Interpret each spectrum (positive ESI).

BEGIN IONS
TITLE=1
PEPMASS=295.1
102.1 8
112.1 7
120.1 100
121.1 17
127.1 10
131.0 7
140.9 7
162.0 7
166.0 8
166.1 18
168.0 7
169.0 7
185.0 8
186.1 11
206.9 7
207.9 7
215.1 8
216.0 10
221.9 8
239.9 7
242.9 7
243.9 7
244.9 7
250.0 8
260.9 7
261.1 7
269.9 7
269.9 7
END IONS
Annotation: Tentative composition C14H19N2O5+. Observed at 1.6 min.

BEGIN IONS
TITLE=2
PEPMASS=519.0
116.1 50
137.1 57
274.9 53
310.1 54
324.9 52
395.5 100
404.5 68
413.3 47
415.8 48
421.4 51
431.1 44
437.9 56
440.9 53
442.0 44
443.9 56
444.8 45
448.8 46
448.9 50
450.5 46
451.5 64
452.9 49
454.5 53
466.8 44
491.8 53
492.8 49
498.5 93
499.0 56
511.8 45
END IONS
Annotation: Likely inorganic or metal-containing ion. Observed at 5.4 min.

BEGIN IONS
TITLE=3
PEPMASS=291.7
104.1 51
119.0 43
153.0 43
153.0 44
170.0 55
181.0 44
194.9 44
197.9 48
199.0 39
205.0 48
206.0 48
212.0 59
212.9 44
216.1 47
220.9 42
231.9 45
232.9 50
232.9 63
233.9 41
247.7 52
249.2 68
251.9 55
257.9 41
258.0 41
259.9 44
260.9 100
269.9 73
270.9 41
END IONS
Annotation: Likely inorganic or metal-containing ion. Observed at 6.1 min.

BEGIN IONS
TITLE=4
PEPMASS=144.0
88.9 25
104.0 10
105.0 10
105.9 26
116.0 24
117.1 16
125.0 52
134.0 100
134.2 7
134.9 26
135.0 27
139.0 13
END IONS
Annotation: Likely inorganic or metal-containing ion. Observed at 1.6 min.

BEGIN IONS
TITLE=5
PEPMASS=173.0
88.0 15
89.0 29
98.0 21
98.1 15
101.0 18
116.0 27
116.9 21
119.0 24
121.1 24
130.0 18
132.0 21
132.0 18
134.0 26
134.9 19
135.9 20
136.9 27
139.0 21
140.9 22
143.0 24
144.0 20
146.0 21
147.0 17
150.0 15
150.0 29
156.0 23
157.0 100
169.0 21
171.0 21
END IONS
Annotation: Likely inorganic or metal-containing ion. Observed at 5.3 min.

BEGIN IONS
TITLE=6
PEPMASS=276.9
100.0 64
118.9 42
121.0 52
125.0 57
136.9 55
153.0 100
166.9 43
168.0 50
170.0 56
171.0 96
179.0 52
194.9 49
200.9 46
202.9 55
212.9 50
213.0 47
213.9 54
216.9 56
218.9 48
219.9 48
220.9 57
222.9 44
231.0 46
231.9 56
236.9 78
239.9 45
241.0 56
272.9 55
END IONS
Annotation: Likely inorganic or metal-containing ion. Observed at 6.2 min.

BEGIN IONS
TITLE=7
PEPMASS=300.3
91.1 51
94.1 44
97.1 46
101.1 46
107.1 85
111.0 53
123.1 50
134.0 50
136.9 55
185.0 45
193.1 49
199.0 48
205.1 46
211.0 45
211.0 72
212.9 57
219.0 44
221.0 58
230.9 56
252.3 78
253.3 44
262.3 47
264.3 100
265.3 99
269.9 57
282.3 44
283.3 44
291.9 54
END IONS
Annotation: Tentative composition C18H38NO2+. Observed at 5.9 min.

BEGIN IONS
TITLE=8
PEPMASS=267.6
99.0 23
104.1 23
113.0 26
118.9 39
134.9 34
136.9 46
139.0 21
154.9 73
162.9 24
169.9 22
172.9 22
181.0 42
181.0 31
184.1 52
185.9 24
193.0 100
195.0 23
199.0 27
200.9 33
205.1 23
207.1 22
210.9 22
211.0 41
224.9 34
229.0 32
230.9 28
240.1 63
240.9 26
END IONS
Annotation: Likely inorganic or metal-containing ion. Observed at 6.2 min.

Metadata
Sample origin: Homo sapiens
Acquired on: maXis
Clinical group: cystic fibrosis
Extract: ethyl acetate then methanol
Method: maXis qTOF, positive mode
Material: sputum
Study: 4y longitudinal
Keywords: cystic fibrosis, sputum
